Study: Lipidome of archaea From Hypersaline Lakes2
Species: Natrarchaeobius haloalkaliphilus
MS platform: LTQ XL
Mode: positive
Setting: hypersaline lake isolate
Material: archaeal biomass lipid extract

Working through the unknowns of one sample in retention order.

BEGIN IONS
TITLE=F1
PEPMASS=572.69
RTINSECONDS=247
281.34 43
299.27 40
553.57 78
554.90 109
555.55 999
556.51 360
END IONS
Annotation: Reads as inorganic or metal-containing ion.

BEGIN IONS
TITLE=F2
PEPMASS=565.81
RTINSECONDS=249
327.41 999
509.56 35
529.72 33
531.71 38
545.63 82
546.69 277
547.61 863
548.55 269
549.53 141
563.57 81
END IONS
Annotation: Reads as inorganic or metal-containing ion.

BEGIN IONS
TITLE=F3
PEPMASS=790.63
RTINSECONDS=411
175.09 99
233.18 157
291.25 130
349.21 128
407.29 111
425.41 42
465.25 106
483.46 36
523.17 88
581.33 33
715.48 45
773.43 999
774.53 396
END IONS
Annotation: Ion formula probably C44H89NO8P+.
